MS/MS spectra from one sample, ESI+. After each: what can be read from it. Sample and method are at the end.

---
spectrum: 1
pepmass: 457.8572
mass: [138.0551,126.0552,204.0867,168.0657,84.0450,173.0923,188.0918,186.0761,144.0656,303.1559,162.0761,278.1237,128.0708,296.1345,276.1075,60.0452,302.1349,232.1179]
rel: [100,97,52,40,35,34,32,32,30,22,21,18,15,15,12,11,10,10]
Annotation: By mass alone: 173.0923 C7H13N2O3+, 168.0657 C8H10NO3+, 144.0656 C6H10NO3+, 138.0551 C7H8NO2+, 128.0708 C6H10NO2+, 126.0552 C6H8NO2+, 84.0450 C4H6NO+. Often a marker: 84.0450 (glutamate or glutamine fragment); isomers are possible. Retention 8.6 min.

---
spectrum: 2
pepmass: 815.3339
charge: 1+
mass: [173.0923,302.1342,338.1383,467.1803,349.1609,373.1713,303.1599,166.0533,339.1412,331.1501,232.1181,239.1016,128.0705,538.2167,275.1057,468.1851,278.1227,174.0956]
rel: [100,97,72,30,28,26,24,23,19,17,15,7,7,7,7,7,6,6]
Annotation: By mass alone: 173.0923 C7H13N2O3+, 128.0705 C6H10NO2+. Retention 8.5 min.

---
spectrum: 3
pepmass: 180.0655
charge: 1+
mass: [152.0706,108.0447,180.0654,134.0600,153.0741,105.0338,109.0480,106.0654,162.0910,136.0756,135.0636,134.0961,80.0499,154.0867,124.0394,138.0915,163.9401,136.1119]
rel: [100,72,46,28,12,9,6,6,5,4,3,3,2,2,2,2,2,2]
ann: ["C8H10NO2+ loss of CO","C6H6NO+ loss of C3H4O2","precursor","C8H8NO+ loss of CH2O2",null,"C7H5O+ loss of C2H5NO2",null,"C7H8N+ loss of C2H2O3",null,null,null,null,null,null,null,null,null,null]
Annotation: C9H10NO3+; most likely C9H9NO3 as [M+H]+. No structure assigned. Retention 8.5 min.

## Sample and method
Species: Clostridium difficile
Acquired on: UHPLC dionex 3000- qExactive Focus
Genotype: csfV ΔpgdA double mutant
Strain: 630Δerm
Material: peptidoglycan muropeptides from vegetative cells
Time: 6 h exponential growth
Medium: sporulation medium
Project: 2020 LCMS CdifficilePGs deacetylation
Repository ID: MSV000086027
